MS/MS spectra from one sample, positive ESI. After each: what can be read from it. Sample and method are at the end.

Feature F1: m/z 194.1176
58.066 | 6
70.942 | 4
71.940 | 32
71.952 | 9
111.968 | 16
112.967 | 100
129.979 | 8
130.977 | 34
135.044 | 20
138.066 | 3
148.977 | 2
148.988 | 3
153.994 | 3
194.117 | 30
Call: Ion formula C11H16NO2+; adduct and structure open. This scan alone may not settle the call. Much of the strong signal is not assigned to this ion. RT 259 s.

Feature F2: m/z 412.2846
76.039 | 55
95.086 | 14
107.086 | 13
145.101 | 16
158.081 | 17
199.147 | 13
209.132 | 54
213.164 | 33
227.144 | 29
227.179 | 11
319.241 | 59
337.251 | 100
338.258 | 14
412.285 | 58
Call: Likely formula C26H41NO5 ([M+H-2H2O]+, ion C26H38NO3+). RT 270 s.
Assigned peaks: 76.039: C2H6NO2+ | 95.086: C7H11+ | 107.086: C8H11+ | 145.101: C11H13+ | 158.081: C7H12NO3+ | 199.147: C15H19+ | 209.132: C16H17+ | 213.164: C16H21+ | 227.144: C16H19O+ | 227.179: C17H23+ | 319.241: C24H31+ (C2H7NO3 lost) | 337.251: C24H33O+ (C2H5NO2 lost) | 412.285: C26H38NO3+ (precursor)

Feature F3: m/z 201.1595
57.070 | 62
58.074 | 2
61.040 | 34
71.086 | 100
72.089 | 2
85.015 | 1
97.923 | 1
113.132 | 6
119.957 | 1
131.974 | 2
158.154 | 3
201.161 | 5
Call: Likely formula C10H20N2O2 ([M+H]+, ion C10H21N2O2+). RT 271 s.
Assigned peaks: 57.070: C4H9+ | 71.086: C5H11+ | 113.132: C8H17+ (C2H4N2O2 lost) | 201.161: C10H21N2O2+ (precursor)

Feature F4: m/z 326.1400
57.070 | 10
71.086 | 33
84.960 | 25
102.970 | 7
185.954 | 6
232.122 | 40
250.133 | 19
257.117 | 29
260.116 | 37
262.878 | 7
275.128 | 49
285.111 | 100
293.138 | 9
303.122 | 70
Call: Low-mass fragments fit 71.086 C5H11+, 57.070 C4H9+. RT 275 s.

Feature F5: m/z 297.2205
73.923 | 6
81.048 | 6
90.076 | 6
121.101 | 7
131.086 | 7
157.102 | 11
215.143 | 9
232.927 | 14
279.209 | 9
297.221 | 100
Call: Ion formula probably C21H29O+. This scan alone may not settle the call. RT 243 s.

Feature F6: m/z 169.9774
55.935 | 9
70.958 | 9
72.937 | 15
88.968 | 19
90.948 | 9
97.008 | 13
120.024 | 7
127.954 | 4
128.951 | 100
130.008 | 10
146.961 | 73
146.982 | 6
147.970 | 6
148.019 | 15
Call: Likely inorganic or metal-containing ion. RT 263 s.

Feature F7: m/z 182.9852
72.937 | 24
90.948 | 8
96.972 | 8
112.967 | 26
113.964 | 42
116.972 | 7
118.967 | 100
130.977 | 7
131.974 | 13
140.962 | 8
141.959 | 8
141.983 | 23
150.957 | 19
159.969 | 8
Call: Likely inorganic or metal-containing ion. RT 268 s.

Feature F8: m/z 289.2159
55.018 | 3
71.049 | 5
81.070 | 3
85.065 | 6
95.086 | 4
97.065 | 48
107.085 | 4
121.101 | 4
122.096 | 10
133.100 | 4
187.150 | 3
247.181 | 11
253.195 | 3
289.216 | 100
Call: Likely formula C19H28O2 ([M+H]+, ion C19H29O2+). RT 245 s.
Assigned peaks: 55.018: C3H3O+ | 71.049: C4H7O+ | 81.070: C6H9+ | 85.065: C5H9O+ | 95.086: C7H11+ | 97.065: C6H9O+ | 107.085: C8H11+ | 121.101: C9H13+ | 133.100: C10H13+ | 253.195: C19H25+ (2 H2O lost) | 289.216: C19H29O2+ (precursor)
Candidates for C19H28O2 [M+H]+, with the chance of each: CC(=O)C1(C)CCC2C(CCC3=CC(=O)CCC32C)C1C (0.09) | CC12CCC3C(CCC4CCC(=O)CC43C)C1CCC2=O (0.05) | 17beta-hydroxy-5-androsten-3-one, CC12CCC(=O)CC1=CCC1C2CCC2(C)C(O)CCC12 (0.04) | not listed (0.82)

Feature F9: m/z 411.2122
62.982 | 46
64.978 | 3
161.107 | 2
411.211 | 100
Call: Ion formula probably C24H31N2O2S+. This scan alone may not settle the call. RT 244 s.

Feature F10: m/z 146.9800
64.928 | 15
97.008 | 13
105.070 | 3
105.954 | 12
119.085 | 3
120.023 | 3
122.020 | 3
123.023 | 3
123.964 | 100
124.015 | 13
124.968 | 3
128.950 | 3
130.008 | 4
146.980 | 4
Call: Likely inorganic or metal-containing ion. This scan alone may not settle the call. RT 260 s.

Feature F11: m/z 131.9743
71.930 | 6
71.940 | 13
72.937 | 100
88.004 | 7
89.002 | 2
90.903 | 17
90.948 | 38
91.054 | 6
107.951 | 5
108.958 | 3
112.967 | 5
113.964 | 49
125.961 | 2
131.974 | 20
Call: Likely inorganic or metal-containing ion. RT 246 s.

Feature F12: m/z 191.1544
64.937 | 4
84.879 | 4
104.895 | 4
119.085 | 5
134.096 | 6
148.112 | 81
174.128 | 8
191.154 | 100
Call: Likely formula C12H18N2 ([M+H]+, ion C12H19N2+). RT 260 s.
Assigned peaks: 119.085: C9H11+ (C3H8N2 lost) | 134.096: C9H12N+ (C3H7N lost) | 148.112: C10H14N+ (C2H5N lost) | 174.128: C12H16N+ (NH3 lost) | 191.154: C12H19N2+ (precursor)

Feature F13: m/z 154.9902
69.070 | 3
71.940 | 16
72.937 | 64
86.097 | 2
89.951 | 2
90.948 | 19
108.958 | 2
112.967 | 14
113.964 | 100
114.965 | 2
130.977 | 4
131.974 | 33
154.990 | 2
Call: Likely inorganic or metal-containing ion. RT 255 s.

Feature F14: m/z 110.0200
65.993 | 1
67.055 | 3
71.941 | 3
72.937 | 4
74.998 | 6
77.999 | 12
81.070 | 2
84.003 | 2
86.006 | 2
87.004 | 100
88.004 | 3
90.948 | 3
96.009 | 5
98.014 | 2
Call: Reads as magnesium adduct ion (MgC2H4N3O+). This scan alone may not settle the call. RT 257 s.

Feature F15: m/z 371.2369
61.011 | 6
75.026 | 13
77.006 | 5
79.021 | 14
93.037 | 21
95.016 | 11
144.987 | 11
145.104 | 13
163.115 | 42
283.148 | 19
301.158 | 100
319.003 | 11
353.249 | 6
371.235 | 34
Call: Formula candidates: C19H35N2O3S+ (73% of fragment height). RT 240 s.

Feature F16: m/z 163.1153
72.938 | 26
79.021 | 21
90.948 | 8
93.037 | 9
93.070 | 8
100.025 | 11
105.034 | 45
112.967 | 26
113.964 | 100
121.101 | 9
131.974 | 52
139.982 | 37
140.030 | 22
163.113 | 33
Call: Ion formula C8H19OS+; adduct and structure open. This scan alone may not settle the call. Much of the strong signal is not assigned to this ion. RT 249 s.

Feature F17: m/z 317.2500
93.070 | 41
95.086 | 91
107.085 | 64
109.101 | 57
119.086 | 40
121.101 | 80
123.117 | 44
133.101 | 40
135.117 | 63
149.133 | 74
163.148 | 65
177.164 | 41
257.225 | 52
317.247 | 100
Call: Low-mass fragments fit 109.101 C8H13+, 107.085 C8H11+, 95.086 C7H11+, 93.070 C7H9+. Formula candidates: C18H37O2S+ (86% of fragment height). RT 271 s.

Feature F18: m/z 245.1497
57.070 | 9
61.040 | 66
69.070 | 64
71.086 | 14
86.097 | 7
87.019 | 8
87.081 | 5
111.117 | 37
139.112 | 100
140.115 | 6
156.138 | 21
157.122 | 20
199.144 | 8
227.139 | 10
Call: Tentatively 2-(carbamoylcarbamoyl)-2-ethyl-3-methylhexanoic acid, CCCC(C)C(CC)(C(=O)O)C(=O)NC(N)=O (C11H20N2O4, [M+H]+). RT 251 s.
Assigned peaks: 57.070: C4H9+ | 69.070: C5H9+ | 71.086: C5H11+ | 86.097: C5H12N+ | 87.019: C2H3N2O2+ | 87.081: C5H11O+ | 111.117: C8H15+ | 139.112: C9H15O+ | 156.138: C9H18NO+ (C2H3NO3 lost) | 157.122: C9H17O2+ (C2H4N2O2 lost) | 199.144: C10H19N2O2+ (CH2O2 lost) | 227.139: C11H19N2O3+ (H2O lost)
Candidates for C11H20N2O4 [M+H]+, with the chance of each: 2-(carbamoylcarbamoyl)-2-ethyl-3-methylhexanoic acid, CCCC(C)C(CC)(C(=O)O)C(=O)NC(N)=O (0.67) | not listed (0.33)

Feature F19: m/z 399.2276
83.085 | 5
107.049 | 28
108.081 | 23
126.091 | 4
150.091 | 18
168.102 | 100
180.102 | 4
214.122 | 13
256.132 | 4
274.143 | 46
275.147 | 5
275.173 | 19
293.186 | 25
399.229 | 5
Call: Likely formula C23H30N2O4 ([M+H]+, ion C23H31N2O4+). RT 275 s.
Assigned peaks: 83.085: C6H11+ | 107.049: C7H7O+ | 108.081: C7H10N+ | 126.091: C7H12NO+ | 150.091: C9H12NO+ | 168.102: C9H14NO2+ | 180.102: C10H14NO2+ | 214.122: C14H16NO+ | 256.132: C16H18NO2+ | 274.143: C16H20NO3+ | 293.186: C16H25N2O3+ | 399.229: C23H31N2O4+ (precursor)

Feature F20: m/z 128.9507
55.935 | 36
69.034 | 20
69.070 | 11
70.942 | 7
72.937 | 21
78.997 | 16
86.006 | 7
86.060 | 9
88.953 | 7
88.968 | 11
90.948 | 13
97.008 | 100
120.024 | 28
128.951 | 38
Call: Ion formula probably C2H3Cl2O2+. Much of the strong signal is not assigned to this ion. RT 260 s.

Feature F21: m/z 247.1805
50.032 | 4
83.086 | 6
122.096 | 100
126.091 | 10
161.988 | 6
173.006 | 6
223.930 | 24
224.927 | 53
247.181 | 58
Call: Likely formula C15H22N2O ([M+H]+, ion C15H23N2O+). This scan alone may not settle the call. RT 246 s.
Assigned peaks: 83.086: C6H11+ | 122.096: C8H12N+ | 126.091: C7H12NO+ | 247.181: C15H23N2O+ (precursor)

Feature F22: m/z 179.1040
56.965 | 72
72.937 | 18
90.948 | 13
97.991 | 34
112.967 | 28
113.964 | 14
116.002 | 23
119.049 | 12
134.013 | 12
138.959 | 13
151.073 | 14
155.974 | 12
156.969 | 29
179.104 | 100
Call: Ion formula probably C9H16NaO2+. This ion alone may not settle the call. Much of the strong signal is not assigned to this ion. RT 248 s.

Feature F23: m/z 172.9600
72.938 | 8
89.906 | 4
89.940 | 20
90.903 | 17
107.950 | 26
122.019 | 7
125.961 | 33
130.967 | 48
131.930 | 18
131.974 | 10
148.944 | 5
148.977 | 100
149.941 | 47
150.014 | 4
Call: Likely inorganic or metal-containing ion. RT 262 s.

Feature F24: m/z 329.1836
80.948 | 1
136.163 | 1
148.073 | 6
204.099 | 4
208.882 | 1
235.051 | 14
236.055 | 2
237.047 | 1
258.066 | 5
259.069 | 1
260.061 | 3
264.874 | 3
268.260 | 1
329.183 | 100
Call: Ion formula probably C17H26N2NaO3+. This scan alone may not settle the call. RT 246 s.

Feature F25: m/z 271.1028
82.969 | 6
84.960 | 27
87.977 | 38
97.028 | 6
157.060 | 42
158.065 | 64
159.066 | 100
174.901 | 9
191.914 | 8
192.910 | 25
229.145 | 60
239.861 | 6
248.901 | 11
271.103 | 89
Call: Low-mass fragments fit 157.060 C6H9N2O3+. RT 239 s.

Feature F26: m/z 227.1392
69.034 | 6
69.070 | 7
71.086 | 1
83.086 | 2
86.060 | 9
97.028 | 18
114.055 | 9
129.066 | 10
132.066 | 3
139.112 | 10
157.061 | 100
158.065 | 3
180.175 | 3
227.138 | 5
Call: [M+H]+ of C11H18N2O3, probably pentobarbital, CCCC(C)C1(CC)C(=O)NC(=O)NC1=O. Class: Diazines. RT 259 s.
Assigned peaks: 69.034: C4H5O+ | 69.070: C5H9+ | 86.060: C4H8NO+ | 97.028: C5H5O2+ | 114.055: C5H8NO2+ | 129.066: C5H9N2O2+ (C6H10O lost) | 139.112: C9H15O+ (C2H4N2O2 lost) | 157.061: C6H9N2O3+ (piece *C1(CC)C(=O)NC(=O)NC1=O) | 227.138: C11H19N2O3+ (precursor)
Candidates for C11H18N2O3 [M+H]+, with the chance of each: pentobarbital, CCCC(C)C1(CC)C(=O)NC(=O)NC1=O (0.83) | 5-ethyl-5-pentan-3-yl-1,3-diazinane-2,4,6-trione, CCC(CC)C1(CC)C(=O)NC(=O)NC1=O (0.04) | Amobarbital, CCC1(CCC(C)C)C(=O)N=C(O)NC1=O (0.03) | not listed (0.10)

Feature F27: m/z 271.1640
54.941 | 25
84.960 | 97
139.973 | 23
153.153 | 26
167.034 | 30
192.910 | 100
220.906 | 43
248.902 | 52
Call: Likely inorganic or metal-containing ion. RT 249 s.

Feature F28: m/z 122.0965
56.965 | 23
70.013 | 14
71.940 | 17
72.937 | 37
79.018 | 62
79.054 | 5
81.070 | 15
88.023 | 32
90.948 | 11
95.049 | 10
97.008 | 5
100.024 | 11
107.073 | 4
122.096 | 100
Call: Ion formula C8H12N+; adduct and structure open. This scan alone may not settle the call. Much of the strong signal is not assigned to this ion. RT 247 s.

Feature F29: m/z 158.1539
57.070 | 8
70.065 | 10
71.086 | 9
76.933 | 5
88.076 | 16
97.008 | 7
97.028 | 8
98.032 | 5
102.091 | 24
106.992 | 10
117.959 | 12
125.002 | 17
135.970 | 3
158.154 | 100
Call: Likely formula C9H19NO ([M+H]+, ion C9H20NO+). RT 272 s.

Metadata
Organism: Rattus
Mass spectrometer: Q Exactive
Study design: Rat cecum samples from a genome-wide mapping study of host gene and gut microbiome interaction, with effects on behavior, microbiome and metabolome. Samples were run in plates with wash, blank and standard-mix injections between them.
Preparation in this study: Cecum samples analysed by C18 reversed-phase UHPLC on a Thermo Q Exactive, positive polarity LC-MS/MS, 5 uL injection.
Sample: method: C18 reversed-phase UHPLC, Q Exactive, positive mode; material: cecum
Study: SEED - Rat Cecum
